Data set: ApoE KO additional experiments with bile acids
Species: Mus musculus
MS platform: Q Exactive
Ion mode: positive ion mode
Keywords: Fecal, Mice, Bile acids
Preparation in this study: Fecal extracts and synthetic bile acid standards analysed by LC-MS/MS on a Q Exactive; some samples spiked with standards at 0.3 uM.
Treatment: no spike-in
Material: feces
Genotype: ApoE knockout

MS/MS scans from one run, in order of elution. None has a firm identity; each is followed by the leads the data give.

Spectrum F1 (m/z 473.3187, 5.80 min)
Mz 57.0707 Int 7 C4H9+
Mz 80.9485 Int 17
Mz 123.0419 Int 8
Mz 137.0577 Int 3
Mz 249.0675 Int 21 C13H14O3P+
Mz 305.1302 Int 42 C17H22O3P+
Mz 361.1928 Int 100 C21H30O3P+
Mz 417.2554 Int 38 C25H38O3P+
Mz 473.3162 Int 8 precursor
What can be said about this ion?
Likely formula C29H45O3P ([M+H]+, ion C29H46O3P+). Likely class: Benzene and substituted derivatives. Estimated probability 0.90.
Candidates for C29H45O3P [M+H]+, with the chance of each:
  CC(C)(C)c1ccc(OP(C)(=O)Oc2ccc(C(C)(C)C)cc2C(C)(C)C)c(C(C)(C)C)c1, p=0.25
  bis(2,4-ditert-butylphenyl) methyl phosphite, COP(Oc1ccc(C(C)(C)C)cc1C(C)(C)C)Oc1ccc(C(C)(C)C)cc1C(C)(C)C, p=0.14
  Cc1cc(C(C)(C)C)c(OP(O)Oc2ccc(C(C)(C)C)cc2C(C)(C)C)c(C(C)(C)C)c1, p=0.11
  not listed, p=0.50

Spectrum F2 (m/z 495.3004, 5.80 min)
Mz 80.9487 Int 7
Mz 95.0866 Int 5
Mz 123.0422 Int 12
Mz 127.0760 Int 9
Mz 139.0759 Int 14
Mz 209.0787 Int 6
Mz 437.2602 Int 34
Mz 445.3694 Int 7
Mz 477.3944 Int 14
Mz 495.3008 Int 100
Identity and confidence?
The ion is C29H45NaO3P+. This ion alone may not settle the call.

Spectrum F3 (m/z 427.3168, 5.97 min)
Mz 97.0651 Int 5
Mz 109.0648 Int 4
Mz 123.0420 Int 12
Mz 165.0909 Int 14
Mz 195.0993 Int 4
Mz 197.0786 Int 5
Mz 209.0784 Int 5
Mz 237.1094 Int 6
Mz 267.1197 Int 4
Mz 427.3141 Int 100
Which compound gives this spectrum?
Low-mass fragments fit 109.0648 C7H9O+, 97.0651 C6H9O+.
